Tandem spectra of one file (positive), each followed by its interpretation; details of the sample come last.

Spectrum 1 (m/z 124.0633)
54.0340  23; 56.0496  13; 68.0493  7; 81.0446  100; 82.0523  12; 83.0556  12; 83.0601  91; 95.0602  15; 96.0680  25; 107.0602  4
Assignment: Neutral losses: CO to 96.0680, C2H2O to 82.0523. Low-mass fragments fit 95.0602 C5H7N2+, 83.0601 C4H7N2+, 81.0446 C4H5N2+, 56.0496 C3H6N+, 54.0340 C3H4N+. Elutes at 594 s.

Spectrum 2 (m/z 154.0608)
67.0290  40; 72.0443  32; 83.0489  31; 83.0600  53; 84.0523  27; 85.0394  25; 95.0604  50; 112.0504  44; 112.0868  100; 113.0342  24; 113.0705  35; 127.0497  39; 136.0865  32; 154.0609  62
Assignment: Ion formula probably C6H8N3O2+. (p = 0.71). Elutes at 594 s.

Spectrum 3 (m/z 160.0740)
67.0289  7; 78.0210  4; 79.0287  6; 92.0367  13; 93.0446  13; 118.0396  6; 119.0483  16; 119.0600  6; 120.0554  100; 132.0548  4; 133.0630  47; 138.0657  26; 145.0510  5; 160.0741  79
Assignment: Neutral losses: HCN to 133.0630. Low-mass fragments fit 120.0554 C6H6N3+, 119.0600 C7H7N2+, 118.0396 C6H4N3+, 93.0446 C5H5N2+. Elutes at 597 s.

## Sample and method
Sample origin: Mus musculus
Instrument: Q Exactive
Study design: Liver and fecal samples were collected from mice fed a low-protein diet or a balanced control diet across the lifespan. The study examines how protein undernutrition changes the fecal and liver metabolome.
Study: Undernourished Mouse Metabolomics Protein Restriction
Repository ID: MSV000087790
